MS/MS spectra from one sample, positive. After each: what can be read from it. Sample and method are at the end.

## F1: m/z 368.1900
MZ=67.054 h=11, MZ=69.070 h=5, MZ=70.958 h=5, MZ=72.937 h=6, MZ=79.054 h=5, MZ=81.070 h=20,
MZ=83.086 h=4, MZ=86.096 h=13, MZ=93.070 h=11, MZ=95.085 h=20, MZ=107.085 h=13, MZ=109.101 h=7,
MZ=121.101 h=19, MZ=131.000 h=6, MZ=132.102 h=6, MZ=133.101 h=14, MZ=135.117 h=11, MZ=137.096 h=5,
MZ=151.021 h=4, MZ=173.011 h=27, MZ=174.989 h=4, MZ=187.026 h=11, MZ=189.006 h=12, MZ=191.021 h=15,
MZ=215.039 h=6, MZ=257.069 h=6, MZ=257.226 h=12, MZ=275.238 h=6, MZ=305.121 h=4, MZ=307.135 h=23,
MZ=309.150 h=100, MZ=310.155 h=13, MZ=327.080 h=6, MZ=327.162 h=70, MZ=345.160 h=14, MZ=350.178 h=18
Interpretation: Small ions: 135.117 C10H15+, 133.101 C10H13+, 132.102 C6H14NO2+, 121.101 C9H13+, 109.101 C8H13+, 107.085 C8H11+, 95.085 C7H11+, 93.070 C7H9+, 86.096 C5H12N+, 81.070 C6H9+, 79.054 C6H7+, 69.070 C5H9+, 67.054 C5H7+. RT = 433 s

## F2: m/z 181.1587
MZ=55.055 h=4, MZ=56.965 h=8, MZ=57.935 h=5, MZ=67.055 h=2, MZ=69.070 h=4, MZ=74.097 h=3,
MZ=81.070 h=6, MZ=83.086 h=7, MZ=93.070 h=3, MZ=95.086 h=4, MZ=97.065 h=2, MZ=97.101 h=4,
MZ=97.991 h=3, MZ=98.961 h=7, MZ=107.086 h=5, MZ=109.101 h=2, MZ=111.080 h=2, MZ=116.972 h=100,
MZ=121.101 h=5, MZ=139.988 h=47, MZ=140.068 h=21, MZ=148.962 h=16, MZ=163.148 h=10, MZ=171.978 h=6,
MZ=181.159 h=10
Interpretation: The ion is C12H21O+. This scan alone may not settle the call. Much of the strong signal is not assigned to this ion. RT = 433 s

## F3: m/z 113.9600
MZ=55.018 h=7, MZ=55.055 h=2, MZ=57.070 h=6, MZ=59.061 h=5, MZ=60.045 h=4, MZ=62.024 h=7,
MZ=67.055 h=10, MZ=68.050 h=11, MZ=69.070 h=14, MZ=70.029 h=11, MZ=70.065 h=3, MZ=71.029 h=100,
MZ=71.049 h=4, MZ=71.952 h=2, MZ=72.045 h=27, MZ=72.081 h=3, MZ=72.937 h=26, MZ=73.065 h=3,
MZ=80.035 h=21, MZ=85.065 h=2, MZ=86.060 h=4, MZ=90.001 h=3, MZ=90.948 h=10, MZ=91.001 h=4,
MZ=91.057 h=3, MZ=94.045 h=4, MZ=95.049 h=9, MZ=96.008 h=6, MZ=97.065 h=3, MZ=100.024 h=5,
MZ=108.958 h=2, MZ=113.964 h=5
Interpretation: No confident match or formula. RT = 433 s

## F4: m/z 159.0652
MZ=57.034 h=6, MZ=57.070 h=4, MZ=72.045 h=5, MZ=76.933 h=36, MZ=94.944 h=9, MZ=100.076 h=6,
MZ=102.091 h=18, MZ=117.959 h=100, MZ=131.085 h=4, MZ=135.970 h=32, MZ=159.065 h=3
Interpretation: Likely inorganic or metal-containing ion. RT = 435 s

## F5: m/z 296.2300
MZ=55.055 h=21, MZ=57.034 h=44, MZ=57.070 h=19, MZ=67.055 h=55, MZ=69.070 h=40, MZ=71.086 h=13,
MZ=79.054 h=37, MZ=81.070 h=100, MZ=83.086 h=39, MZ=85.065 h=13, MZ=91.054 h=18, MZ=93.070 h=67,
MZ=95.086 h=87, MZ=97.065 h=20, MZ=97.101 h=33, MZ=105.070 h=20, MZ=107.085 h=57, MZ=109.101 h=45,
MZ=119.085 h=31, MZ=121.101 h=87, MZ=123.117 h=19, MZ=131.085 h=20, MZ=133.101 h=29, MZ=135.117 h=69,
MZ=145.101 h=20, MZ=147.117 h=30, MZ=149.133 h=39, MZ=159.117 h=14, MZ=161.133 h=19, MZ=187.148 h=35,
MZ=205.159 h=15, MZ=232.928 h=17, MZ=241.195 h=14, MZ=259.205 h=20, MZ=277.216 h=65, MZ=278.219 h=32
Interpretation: The ion is C18H31O3+. What was isolated is the M+1 isotope of that ion. RT = 435 s

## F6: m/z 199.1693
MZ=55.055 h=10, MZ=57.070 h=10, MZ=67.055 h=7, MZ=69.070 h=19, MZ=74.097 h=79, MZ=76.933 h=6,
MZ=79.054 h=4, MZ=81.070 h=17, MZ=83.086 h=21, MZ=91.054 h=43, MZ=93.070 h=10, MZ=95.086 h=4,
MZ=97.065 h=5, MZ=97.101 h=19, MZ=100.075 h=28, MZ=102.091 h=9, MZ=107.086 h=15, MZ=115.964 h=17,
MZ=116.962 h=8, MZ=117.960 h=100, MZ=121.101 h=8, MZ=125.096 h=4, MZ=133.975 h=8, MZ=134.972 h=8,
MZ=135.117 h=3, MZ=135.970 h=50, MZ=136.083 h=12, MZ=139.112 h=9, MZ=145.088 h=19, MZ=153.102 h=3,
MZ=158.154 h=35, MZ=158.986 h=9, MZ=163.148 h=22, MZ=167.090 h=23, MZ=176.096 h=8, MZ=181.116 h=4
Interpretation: The ion is C12H23O2+. Much of the strong signal is not assigned to this ion. RT = 436 s

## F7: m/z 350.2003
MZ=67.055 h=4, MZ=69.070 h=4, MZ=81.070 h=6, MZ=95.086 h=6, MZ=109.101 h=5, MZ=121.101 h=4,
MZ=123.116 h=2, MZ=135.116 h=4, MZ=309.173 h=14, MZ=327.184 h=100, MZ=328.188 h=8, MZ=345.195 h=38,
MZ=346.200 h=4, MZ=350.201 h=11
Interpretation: Small ions: 95.086 C7H11+, 81.070 C6H9+. RT = 436 s

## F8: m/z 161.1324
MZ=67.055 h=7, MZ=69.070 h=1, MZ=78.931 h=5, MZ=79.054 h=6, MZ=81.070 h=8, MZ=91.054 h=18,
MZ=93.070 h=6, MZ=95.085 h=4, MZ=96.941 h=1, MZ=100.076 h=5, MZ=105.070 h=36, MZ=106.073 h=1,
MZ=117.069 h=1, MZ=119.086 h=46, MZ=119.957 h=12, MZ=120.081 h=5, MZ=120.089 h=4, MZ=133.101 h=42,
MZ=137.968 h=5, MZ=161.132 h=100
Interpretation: Precursor loses C2H4 to 133.101, C3H6 to 119.086, C4H8 to 105.070, C5H8 to 93.070. Small ions: 133.101 C10H13+, 119.086 C9H11+, 105.070 C8H9+, 95.085 C7H11+, 93.070 C7H9+, 91.054 C7H7+, 81.070 C6H9+, 79.054 C6H7+, 67.055 C5H7+. Commonly read as 91.054 (benzyl or tropylium), though other structures fit. RT = 437 s

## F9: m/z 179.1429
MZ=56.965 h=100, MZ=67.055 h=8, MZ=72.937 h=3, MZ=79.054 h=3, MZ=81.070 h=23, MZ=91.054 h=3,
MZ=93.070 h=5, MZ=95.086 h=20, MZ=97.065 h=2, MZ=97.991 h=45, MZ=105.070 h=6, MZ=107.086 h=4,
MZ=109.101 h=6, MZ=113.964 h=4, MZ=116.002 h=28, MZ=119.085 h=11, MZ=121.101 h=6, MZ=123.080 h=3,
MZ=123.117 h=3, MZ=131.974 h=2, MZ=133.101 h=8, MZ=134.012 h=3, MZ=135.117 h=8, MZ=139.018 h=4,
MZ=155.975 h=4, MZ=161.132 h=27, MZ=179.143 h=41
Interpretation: The ion is C12H19O+. Much of the strong signal is not assigned to this ion. RT = 437 s

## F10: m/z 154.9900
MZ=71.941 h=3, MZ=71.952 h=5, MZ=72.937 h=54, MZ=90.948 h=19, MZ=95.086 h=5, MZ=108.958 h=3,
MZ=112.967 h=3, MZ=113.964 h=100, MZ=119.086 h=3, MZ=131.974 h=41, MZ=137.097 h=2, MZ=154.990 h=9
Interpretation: Likely inorganic or metal-containing ion. RT = 438 s

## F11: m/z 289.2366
MZ=56.065 h=5, MZ=57.070 h=49 assignment=C4H9+, MZ=66.952 h=5, MZ=69.070 h=9 assignment=C5H9+, MZ=71.086 h=34 assignment=C5H11+, MZ=81.070 h=42 assignment=C6H9+,
MZ=83.086 h=28 assignment=C6H11+, MZ=85.101 h=11 assignment=C6H13+, MZ=95.086 h=41 assignment=C7H11+, MZ=97.101 h=36 assignment=C7H13+, MZ=106.065 h=6, MZ=109.101 h=44 assignment=C8H13+,
MZ=120.081 h=7, MZ=123.117 h=37 assignment=C9H15+, MZ=130.065 h=9, MZ=142.930 h=5, MZ=146.097 h=12, MZ=147.080 h=7,
MZ=148.112 h=100, MZ=149.115 h=23, MZ=157.134 h=6, MZ=160.112 h=35, MZ=172.892 h=6, MZ=185.048 h=25,
MZ=203.060 h=43, MZ=220.134 h=41, MZ=225.080 h=29, MZ=242.155 h=9, MZ=243.089 h=10, MZ=260.165 h=27,
MZ=271.227 h=29 assignment=C16H31O3+, MZ=272.204 h=8
Interpretation: The ion is C16H33O4+. Likely class: Glycerolipids. RT = 439 s

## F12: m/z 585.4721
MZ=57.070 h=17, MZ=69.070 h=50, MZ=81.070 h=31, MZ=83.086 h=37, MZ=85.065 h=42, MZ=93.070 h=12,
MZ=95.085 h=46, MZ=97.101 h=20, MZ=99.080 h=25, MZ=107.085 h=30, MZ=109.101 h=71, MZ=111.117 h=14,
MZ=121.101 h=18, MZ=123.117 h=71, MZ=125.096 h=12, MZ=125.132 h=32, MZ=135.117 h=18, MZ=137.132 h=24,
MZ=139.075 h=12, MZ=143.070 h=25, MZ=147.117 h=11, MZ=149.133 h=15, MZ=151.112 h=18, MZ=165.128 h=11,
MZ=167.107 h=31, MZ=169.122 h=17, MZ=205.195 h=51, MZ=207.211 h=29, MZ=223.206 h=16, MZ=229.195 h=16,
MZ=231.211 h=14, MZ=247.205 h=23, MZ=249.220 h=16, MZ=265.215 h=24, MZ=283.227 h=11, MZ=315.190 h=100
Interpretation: Small ions: 169.122 C10H17O2+, 167.107 C10H15O2+, 165.128 C11H17O+, 151.112 C10H15O+, 149.133 C11H17+, 147.117 C11H15+, 143.070 C7H11O3+, 137.132 C10H17+, 135.117 C10H15+, 125.132 C9H17+, 123.117 C9H15+, 121.101 C9H13+, 111.117 C8H15+, 109.101 C8H13+, 107.085 C8H11+, 99.080 C6H11O+, 97.101 C7H13+, 95.085 C7H11+, 93.070 C7H9+, 85.065 C5H9O+, 83.086 C6H11+, 81.070 C6H9+, 69.070 C5H9+, 57.070 C4H9+. RT = 440 s

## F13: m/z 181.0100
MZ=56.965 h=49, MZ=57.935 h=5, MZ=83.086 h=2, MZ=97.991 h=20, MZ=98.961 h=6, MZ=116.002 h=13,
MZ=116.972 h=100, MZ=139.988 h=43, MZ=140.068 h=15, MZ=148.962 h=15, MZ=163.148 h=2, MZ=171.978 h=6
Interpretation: Likely inorganic or metal-containing ion. RT = 441 s

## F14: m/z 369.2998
MZ=55.055 h=17 assignment=C4H7+, MZ=57.070 h=22 assignment=C4H9+, MZ=67.055 h=41 assignment=C5H7+, MZ=69.070 h=39 assignment=C5H9+, MZ=71.086 h=14 assignment=C5H11+, MZ=79.054 h=20 assignment=C6H7+,
MZ=81.070 h=100 assignment=C6H9+, MZ=83.086 h=40 assignment=C6H11+, MZ=86.097 h=7, MZ=91.054 h=15 assignment=C7H7+, MZ=93.070 h=27 assignment=C7H9+, MZ=95.086 h=92 assignment=C7H11+,
MZ=97.065 h=14 assignment=C6H9O+, MZ=97.101 h=42 assignment=C7H13+, MZ=105.070 h=13 assignment=C8H9+, MZ=107.085 h=23 assignment=C8H11+, MZ=109.101 h=77 assignment=C8H13+, MZ=111.117 h=15 assignment=C8H15+,
MZ=119.086 h=21 assignment=C9H11+, MZ=121.101 h=58 assignment=C9H13+, MZ=123.117 h=40 assignment=C9H15+, MZ=132.102 h=6, MZ=133.101 h=32 assignment=C10H13+, MZ=135.117 h=41 assignment=C10H15+,
MZ=137.132 h=18 assignment=C10H17+, MZ=147.116 h=26 assignment=C11H15+, MZ=149.133 h=18 assignment=C11H17+, MZ=151.148 h=7 assignment=C11H19+, MZ=161.133 h=23 assignment=C12H17+, MZ=163.148 h=22 assignment=C12H19+,
MZ=175.148 h=19 assignment=C13H19+, MZ=177.164 h=19 assignment=C13H21+, MZ=179.180 h=11 assignment=C13H23+, MZ=259.242 h=58 assignment=C19H31+, MZ=277.252 h=68 assignment=C19H33O+, MZ=351.289 h=29 assignment=C22H39O3+
Interpretation: Probably MG 19:2, C22H40O4, as [M+H]+. RT = 441 s

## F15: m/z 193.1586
MZ=57.070 h=5 assignment=C4H9+, MZ=58.066 h=21, MZ=67.055 h=18 assignment=C5H7+, MZ=69.070 h=5 assignment=C5H9+, MZ=71.049 h=6 assignment=C4H7O+, MZ=79.054 h=7 assignment=C6H7+,
MZ=81.070 h=29 assignment=C6H9+, MZ=83.085 h=7 assignment=C6H11+, MZ=85.065 h=4 assignment=C5H9O+, MZ=91.054 h=10 assignment=C7H7+, MZ=93.070 h=15 assignment=C7H9+, MZ=95.086 h=50 assignment=C7H11+,
MZ=97.064 h=5 assignment=C6H9O+, MZ=105.070 h=11 assignment=C8H9+, MZ=107.086 h=13 assignment=C8H11+, MZ=109.101 h=29 assignment=C8H13+, MZ=111.080 h=5 assignment=C7H11O+, MZ=111.968 h=21,
MZ=119.086 h=27 assignment=C9H11+, MZ=121.101 h=12 assignment=C9H13+, MZ=123.080 h=5 assignment=C8H11O+, MZ=123.117 h=6 assignment=C9H15+, MZ=129.979 h=9, MZ=133.101 h=28 assignment=C10H13+,
MZ=135.044 h=74, MZ=135.117 h=15 assignment=C10H15+, MZ=137.096 h=5 assignment=C9H13O+, MZ=146.974 h=9, MZ=147.117 h=14 assignment=C11H15+, MZ=149.132 h=16 assignment=C11H17+,
MZ=152.082 h=5, MZ=169.990 h=6, MZ=175.148 h=82 assignment=C13H19+, MZ=176.082 h=5, MZ=176.151 h=5, MZ=193.159 h=100 assignment=C13H21O+ (precursor)
Interpretation: Likely formula C13H20O ([M+H]+, ion C13H21O+). RT = 442 s

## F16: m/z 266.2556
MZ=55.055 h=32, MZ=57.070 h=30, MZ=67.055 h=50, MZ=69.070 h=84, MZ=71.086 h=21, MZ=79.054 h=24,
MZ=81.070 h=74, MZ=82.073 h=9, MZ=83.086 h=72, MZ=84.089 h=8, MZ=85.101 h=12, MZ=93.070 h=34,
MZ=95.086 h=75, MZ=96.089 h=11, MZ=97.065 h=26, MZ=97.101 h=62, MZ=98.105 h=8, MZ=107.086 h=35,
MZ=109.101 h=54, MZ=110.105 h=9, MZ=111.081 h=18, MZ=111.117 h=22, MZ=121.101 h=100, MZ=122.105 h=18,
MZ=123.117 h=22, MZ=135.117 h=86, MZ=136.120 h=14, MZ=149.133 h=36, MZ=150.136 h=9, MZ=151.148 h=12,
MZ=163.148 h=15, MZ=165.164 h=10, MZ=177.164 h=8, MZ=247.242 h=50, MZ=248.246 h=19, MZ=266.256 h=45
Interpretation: Small ions: 85.101 C6H13+, 71.086 C5H11+, 57.070 C4H9+, 55.055 C4H7+. RT = 443 s

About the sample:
Organism or sample type: Escherichia coli
Acquired on: Q Exactive
Preparation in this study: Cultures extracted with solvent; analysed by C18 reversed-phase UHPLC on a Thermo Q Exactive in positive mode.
Method: C18 RP-UHPLC positive, Q Exactive
Data set: cheese cultures - Jan 2018
Repository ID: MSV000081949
